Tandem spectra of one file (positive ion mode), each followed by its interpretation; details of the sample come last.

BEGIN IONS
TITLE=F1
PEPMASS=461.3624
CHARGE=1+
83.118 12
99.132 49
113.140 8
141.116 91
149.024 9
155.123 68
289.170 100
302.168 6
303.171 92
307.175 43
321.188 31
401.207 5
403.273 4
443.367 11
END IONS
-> Ion formula C29H49O4+; adduct and structure open. A better scan would help confirm this. Much of the strong signal is not assigned to this ion. It comes off at 20.6 min.

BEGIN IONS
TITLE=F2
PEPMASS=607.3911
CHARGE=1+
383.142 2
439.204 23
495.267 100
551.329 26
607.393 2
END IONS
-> Fragment formulas: 551.329 C34H48O4P+, 495.267 C30H40O4P+, 439.204 C26H32O4P+. C38H56O4P+; most likely C38H55O4P as [M+H]+. No structure assigned. Likely class: Organic phosphoric acids and derivatives. (p = 0.88). It comes off at 21.0 min.
Candidates for C38H55O4P [M+H]+, with the chance of each: 0.16 CC(C)(C)c1ccc(OP(=O)(Oc2ccc(C(C)(C)C)cc2C(C)(C)C)Oc2ccc(C(C)(C)C)cc2C(C)(C)C)cc1 (in silico) | 0.04 (2-tert-butylphenyl) bis(2,4-ditert-butylphenyl) phosphate, CC(C)(C)c1ccc(OP(=O)(Oc2ccccc2C(C)(C)C)Oc2ccc(C(C)(C)C)cc2C(C)(C)C)c(C(C)(C)C)c1 | 0.80 none of these

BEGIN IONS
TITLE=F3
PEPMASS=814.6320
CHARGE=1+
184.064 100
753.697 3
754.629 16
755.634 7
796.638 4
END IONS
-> Ion formula C46H89NO8P+; adduct and structure open. A better scan would help confirm this. It comes off at 21.9 min.

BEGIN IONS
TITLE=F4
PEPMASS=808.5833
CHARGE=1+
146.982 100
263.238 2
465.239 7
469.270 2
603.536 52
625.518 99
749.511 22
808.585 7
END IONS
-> Fragment formulas: 749.511 C41H75NaO8P+, 603.536 C39H71O4+, 465.239 C23H39NaO6P+, 146.982 C2H5NaO4P+. Best ion formula, uncertain: C44H84NNaO8P+. Likely class: Glycerophospholipids. (p = 0.77). It comes off at 20.7 min.

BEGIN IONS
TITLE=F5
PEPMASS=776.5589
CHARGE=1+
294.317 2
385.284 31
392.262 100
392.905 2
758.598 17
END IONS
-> Best ion formula, uncertain: C45H79NO7P+. A better scan would help confirm this. It comes off at 21.3 min.

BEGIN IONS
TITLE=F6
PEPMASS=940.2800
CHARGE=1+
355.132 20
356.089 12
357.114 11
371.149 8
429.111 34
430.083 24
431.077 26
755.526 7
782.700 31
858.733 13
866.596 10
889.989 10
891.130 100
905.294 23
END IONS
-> Likely siloxane background ion. A better scan would help confirm this. (p = 0.89). It comes off at 20.4 min.

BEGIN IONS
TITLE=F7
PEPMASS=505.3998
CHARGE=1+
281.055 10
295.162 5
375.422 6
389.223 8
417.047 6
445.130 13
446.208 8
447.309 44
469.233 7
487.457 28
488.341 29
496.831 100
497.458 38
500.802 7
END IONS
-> Best ion formula, uncertain: C30H53N2O4+. A better scan would help confirm this. Much of the strong signal is not assigned to this ion. It comes off at 21.8 min.

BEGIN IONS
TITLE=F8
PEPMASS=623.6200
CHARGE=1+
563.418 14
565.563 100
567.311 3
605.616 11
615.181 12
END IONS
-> Likely inorganic or metal-containing ion. A better scan would help confirm this. (p = 0.78). It comes off at 22.7 min.

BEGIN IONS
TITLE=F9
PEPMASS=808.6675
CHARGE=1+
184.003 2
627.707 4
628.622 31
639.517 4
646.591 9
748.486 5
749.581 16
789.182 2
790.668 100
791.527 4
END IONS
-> Best ion formula, uncertain: C48H90NO8+. A better scan would help confirm this. It comes off at 22.4 min.

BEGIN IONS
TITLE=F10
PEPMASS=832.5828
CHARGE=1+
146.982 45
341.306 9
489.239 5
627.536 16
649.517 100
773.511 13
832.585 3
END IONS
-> Fragments: 627.536 C41H71O4+, 146.982 C2H5NaO4P+. A weak lead: PC 38:4, C46H84NO8P, [M+Na]+. (p = 0.50). It comes off at 20.5 min.

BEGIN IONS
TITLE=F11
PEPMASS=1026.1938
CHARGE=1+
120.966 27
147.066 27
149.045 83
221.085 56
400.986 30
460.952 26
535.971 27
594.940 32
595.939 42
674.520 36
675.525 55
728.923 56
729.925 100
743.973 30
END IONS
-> By mass alone: 149.045 C5H9O5+, 147.066 C6H11O4+. It comes off at 22.5 min.

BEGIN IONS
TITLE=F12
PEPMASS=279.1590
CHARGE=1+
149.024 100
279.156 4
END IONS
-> C16H23O4+; most likely C16H22O4 as [M+H]+. No structure assigned. Likely class: Benzene and substituted derivatives. (p = 0.79). It comes off at 20.9 min.
Candidates for C16H22O4 [M+H]+, with the chance of each: 0.30 Dibutyl phthalate, CCCCOC(=O)c1ccccc1C(=O)OCCCC | 0.07 Diisobutyl phthalate, CC(C)COC(=O)c1ccccc1C(=O)OCC(C)C | 0.07 Octyl hydrogen phthalate, CCCCCCCCOC(=O)c1ccccc1C(=O)O | 0.56 none of these

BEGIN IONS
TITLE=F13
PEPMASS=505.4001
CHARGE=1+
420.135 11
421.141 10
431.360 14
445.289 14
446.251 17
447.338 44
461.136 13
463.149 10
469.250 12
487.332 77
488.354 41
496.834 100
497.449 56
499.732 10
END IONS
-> Best ion formula, uncertain: C30H53N2O4+. A better scan would help confirm this. Much of the strong signal is not assigned to this ion. It comes off at 20.7 min.

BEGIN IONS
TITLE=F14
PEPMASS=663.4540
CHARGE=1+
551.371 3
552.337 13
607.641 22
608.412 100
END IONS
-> Ion formula C42H64O4P+; adduct and structure open. A better scan would help confirm this. It comes off at 21.1 min.

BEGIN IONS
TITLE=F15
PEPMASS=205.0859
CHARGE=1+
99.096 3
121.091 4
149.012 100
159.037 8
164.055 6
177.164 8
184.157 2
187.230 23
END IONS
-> Ion formula C12H13O3+; adduct and structure open. A better scan would help confirm this. Much of the strong signal is not assigned to this ion. It comes off at 20.6 min.

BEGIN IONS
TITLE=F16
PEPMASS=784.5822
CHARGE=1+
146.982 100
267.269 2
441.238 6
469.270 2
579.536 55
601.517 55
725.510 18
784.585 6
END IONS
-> Main product ions: 579.536 C37H71O4+, 146.982 C2H5NaO4P+. Best ion formula, uncertain: C42H84NNaO8P+. Likely class: Glycerophospholipids. (p = 0.63). It comes off at 21.8 min.

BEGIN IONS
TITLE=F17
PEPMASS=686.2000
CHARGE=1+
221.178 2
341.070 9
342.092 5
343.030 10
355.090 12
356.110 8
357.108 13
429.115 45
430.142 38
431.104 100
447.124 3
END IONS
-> Likely siloxane background ion. A better scan would help confirm this. (p = 0.93). It comes off at 21.6 min.

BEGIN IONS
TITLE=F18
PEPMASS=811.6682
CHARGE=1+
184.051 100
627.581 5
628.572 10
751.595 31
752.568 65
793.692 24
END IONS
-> Best ion formula, uncertain: C47H92N2O6P+. A better scan would help confirm this. It comes off at 22.0 min.

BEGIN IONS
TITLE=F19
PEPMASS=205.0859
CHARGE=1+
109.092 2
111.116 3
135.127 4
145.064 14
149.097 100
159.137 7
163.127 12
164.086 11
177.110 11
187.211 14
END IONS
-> Fragment formulas: 149.097 C10H13O+, 145.064 C10H9O+. Best ion formula, uncertain: C12H13O3+. (p = 0.87). It comes off at 22.1 min.
Candidates for C12H12O3 [M+H]+, with the chance of each: 0.16 4-ethyl-7-methoxycoumarin, CCc1cc(=O)oc2cc(OC)ccc12 | 0.12 O=Cc1oc2c(c1C1CC1)C(=O)CCC2 | 0.05 8-methoxy-4,6-dimethylchromen-2-one, COc1cc(C)cc2c(C)cc(=O)oc12 | 0.67 none of these

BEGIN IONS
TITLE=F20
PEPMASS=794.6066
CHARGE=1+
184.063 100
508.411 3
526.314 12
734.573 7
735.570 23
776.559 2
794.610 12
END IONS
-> Best ion formula, uncertain: C46H85NO7P+. A better scan would help confirm this. Much of the strong signal is not assigned to this ion. It comes off at 21.4 min.

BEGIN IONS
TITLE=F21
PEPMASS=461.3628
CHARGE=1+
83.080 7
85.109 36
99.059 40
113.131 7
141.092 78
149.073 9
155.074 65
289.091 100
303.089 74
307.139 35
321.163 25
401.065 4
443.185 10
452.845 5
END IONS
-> Best ion formula, uncertain: C29H49O4+. A better scan would help confirm this. Much of the strong signal is not assigned to this ion. It comes off at 22.4 min.

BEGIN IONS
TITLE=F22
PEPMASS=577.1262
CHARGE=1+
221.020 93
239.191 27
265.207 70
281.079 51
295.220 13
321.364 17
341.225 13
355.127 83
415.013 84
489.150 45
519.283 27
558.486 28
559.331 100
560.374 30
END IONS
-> Likely siloxane background ion. A better scan would help confirm this. (p = 0.93). It comes off at 20.4 min.

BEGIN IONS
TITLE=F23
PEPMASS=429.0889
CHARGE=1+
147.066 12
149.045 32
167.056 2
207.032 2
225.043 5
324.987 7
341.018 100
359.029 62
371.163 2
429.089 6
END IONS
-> Likely siloxane background ion. (p = 0.95). It comes off at 21.7 min.

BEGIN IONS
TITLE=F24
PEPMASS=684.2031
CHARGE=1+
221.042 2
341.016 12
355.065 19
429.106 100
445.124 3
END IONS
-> Likely siloxane background ion. A better scan would help confirm this. (p = 0.93). It comes off at 21.8 min.

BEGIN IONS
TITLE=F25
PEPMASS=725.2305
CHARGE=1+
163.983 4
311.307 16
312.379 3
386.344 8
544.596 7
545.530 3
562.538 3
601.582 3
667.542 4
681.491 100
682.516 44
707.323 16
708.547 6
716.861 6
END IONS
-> Best ion formula, uncertain: C33H41O18+. A better scan would help confirm this. Much of the strong signal is not assigned to this ion. It comes off at 21.6 min.

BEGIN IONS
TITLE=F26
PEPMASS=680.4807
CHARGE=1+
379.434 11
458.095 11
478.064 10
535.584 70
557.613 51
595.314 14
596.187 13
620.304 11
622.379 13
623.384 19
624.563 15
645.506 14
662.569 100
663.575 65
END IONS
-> Best ion formula, uncertain: C42H67NO4P+. This ion alone may not settle the call. It comes off at 21.0 min.

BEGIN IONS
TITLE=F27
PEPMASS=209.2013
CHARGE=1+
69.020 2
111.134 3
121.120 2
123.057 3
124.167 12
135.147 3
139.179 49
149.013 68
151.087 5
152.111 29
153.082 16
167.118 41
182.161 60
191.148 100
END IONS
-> Ion formula C13H25N2+; adduct and structure open. A better scan would help confirm this. Much of the strong signal is not assigned to this ion. It comes off at 22.4 min.

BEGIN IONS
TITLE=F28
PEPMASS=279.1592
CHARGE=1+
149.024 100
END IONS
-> C16H23O4+; most likely C16H22O4 as [M+H]+. No structure assigned. (p = 0.78). It comes off at 22.7 min.
Candidates for C16H22O4 [M+H]+, with the chance of each: 0.30 Dibutyl phthalate, CCCCOC(=O)c1ccccc1C(=O)OCCCC | 0.06 Diisobutyl phthalate, CC(C)COC(=O)c1ccccc1C(=O)OCC(C)C | 0.04 Octyl hydrogen phthalate, CCCCCCCCOC(=O)c1ccccc1C(=O)O | 0.60 none of these

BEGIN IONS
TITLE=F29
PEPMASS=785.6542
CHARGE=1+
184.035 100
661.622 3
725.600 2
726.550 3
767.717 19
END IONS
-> Best ion formula, uncertain: C45H90N2O6P+. A better scan would help confirm this. It comes off at 22.2 min.

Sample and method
Instrument: LTQ Velos ETD
This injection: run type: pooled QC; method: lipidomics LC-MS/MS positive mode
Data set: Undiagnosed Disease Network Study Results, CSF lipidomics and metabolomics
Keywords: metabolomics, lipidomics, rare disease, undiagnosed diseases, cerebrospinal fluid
